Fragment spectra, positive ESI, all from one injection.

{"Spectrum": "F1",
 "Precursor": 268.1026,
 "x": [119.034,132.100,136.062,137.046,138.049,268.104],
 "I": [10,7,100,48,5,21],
 "label": ["","","C5H6N5+ protonated adenine","C5H5N4O+","","precursor"]}
ID: [M+H]+ of C10H13N5O4, probably Adenosine, Nc1ncnc2c1ncn2C1OC(CO)C(O)C1O. Class: Purine nucleosides. RT = 33 s.
Chance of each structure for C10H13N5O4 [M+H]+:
  Adenosine, Nc1ncnc2c1ncn2C1OC(CO)C(O)C1O (83%)
  none of these (17%)

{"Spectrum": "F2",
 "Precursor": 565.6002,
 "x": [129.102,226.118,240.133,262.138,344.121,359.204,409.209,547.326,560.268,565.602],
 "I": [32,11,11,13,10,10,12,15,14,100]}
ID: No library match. Formula: undetermined. RT = 228 s

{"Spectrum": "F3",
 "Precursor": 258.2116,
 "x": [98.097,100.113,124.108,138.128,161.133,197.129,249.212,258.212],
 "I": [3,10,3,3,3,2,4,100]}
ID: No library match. Formula: undetermined. RT = 238 s

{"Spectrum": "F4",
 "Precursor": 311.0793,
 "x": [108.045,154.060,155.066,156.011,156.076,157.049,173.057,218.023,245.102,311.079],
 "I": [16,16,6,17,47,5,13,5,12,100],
 "label": ["C6H6NO+","C6H8N3O2+","","C6H6NO2S+","C6H10N3O2+","C7H9O4+","C6H9N2O4+","C6H8N3O4S+ loss of C6H7N","C12H13N4O2+ loss of H2O2S","precursor"]}
ID: [M+H]+ of C12H14N4O4S, probably Sulfadimethoxine, COc1cc(NS(=O)(=O)c2ccc(N)cc2)nc(OC)n1. Class: Benzene and substituted derivatives. RT = 279 s.
Chance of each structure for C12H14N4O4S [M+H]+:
  Sulfadimethoxine, COc1cc(NS(=O)(=O)c2ccc(N)cc2)nc(OC)n1 (77%)
  sulphamoprine, COc1cc(OC)nc(NS(=O)(=O)c2ccc(N)cc2)n1 (9%)
  Sulfadoxine, COc1ncnc(NS(=O)(=O)c2ccc(N)cc2)c1OC (5%)
  none of these (9%)

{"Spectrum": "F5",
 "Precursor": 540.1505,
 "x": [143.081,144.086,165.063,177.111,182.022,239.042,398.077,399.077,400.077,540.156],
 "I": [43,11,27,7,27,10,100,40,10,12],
 "label": ["C6H11N2O2+","","","","","","","","","precursor"]}
ID: [M+Na]+ of C23H27N5O7S; probably piperacillin, CCN1CCN(C(=O)NC(C(=O)NC2C(=O)N3C2SC(C)(C)C3C(=O)O)c2ccccc2)C(=O)C1=O or a near isomer. Class: Carboxylic acids and derivatives. RT = 296 s.
Chance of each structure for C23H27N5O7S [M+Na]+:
  piperacillin, CCN1CCN(C(=O)NC(C(=O)NC2C(=O)N3C2SC(C)(C)C3C(=O)O)c2ccccc2)C(=O)C1=O (85%)
  none of these (15%)

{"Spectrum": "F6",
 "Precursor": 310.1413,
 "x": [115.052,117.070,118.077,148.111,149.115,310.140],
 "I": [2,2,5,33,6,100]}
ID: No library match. Candidate ion formulas, none certain: C14H20N3O5+ (score 0.18, explains 100%). RT = 337 s

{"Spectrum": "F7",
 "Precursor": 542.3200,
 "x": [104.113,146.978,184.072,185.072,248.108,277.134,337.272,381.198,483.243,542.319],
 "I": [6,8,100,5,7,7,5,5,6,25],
 "label": ["","","","","","","","C15H35NaO7P+","C23H41NaO7P+ loss of C3H9N","precursor"]}
ID: Ion formula probably C26H50NNaO7P+. Class: Glycerophospholipids. RT = 443 s

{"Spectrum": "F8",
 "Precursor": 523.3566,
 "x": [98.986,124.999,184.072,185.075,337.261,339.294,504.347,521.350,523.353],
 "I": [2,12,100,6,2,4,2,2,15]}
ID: Ion formula C26H53NO7P+; adduct and structure open. Class: Glycerophospholipids. The selected precursor is its M+1 isotope peak. RT = 468 s

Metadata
Organism or sample type: Homo sapiens
MS platform: maXis
Preparation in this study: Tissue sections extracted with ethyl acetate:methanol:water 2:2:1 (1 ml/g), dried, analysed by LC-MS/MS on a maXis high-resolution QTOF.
Run details: material: lung tissue; clinical group: cystic fibrosis; extract: ethyl acetate:methanol:water 2:2:1
Dataset: Cystic Fibrosis Human lung tissue
Keywords: cystic fibrosis, human tissue, lung
